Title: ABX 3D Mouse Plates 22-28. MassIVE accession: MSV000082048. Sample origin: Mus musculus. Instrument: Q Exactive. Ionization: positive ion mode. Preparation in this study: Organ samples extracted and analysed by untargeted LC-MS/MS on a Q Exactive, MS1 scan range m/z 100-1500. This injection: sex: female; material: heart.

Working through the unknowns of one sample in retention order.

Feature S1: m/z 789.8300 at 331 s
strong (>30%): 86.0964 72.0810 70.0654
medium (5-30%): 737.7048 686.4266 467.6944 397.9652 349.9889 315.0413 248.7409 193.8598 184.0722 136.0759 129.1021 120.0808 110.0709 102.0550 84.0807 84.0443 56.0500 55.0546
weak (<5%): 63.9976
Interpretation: By mass alone: 136.0759 C8H10NO+, 129.1021 C6H13N2O+, 120.0808 C8H10N+, 110.0709 C5H8N3+, 102.0550 C4H8NO2+, 86.0964 C5H12N+, 84.0807 C5H10N+, 84.0443 C4H6NO+, 72.0810 C4H10N+, 70.0654 C4H8N+, 56.0500 C3H6N+, 55.0546 C4H7+. Commonly read as 84.0807 (lysine or pipecolate immonium), 70.0654 (proline immonium), though other structures fit. No confident formula. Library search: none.

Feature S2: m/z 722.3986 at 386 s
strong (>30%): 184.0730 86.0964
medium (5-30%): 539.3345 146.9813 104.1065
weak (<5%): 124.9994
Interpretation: By mass alone: 104.1065 C5H14NO+, 86.0964 C5H12N+. No confident formula. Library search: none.

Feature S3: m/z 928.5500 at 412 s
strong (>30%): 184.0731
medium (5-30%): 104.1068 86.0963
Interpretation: By mass alone: 104.1068 C5H14NO+, 86.0963 C5H12N+. No confident formula. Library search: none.

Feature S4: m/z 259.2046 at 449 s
strong (>30%): 259.2053 [precursor] 189.1272 [C13H17O+ (C5H10 lost)]
medium (5-30%): 243.7812 241.1943 [C18H25+ (H2O lost)] 235.8937 199.1467 185.1318 [C14H17+ (C4H10O lost)] 171.1166 [C13H15+ (C5H12O lost)] 161.1323 [C12H17+ (C6H10O lost)] 159.1176 157.1014 [C12H13+ (C6H14O lost)] 147.1167 [C11H15+ (C7H12O lost)] 145.1010 [C11H13+ (C7H14O lost)] 143.0851 [C11H11+ (C7H16O lost)] 137.9086 133.1008 [C10H13+ (C8H14O lost)] 131.0855 [C10H11+ (C8H16O lost)] 129.0695 [C10H9+ (C8H18O lost)] 119.0850 [C9H11+ (C9H16O lost)] 105.0696 [C8H9+ (C10H18O lost)] 90.0997 83.0856 [C6H11+ (C12H16O lost)]
Interpretation: Composition C18H27O+; not identified further. This scan alone may not settle the call. (p = 0.95)

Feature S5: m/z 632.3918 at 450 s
strong (>30%): 491.3717 [C30H51O5+ (C2H8NO4P lost)] 109.0646 [C7H9O+]
medium (5-30%): 586.6741 492.3749 341.3040 [C21H41O3+] 225.1124 [C12H17O4+] 184.0730 [C5H15NO4P+] 169.0855 [C9H13O3+] 151.0750 [C9H11O2+] 133.0643 [C9H9O+] 97.1011 [C7H13+] 95.0854 [C7H11+] 85.0284 [C4H5O2+] 81.0698 [C6H9+] 79.0545 [C6H7+] 71.0858 [C5H11+] 57.0703 [C4H9+]
weak (<5%): 560.5243 379.3718 199.8446 85.1012 [C6H13+] 83.0855 [C6H11+]
Interpretation: Ion formula probably C32H59NO9P+. (p = 0.69)

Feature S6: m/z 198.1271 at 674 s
strong (>30%): 91.0541 [C7H7+ (C7H9N lost)]
medium (5-30%): 198.1281 [precursor] 192.5748 138.4482 111.4308 89.4934 74.0966 68.2515
Interpretation: Composition C14H16N+; not identified further. (p = 1.00)
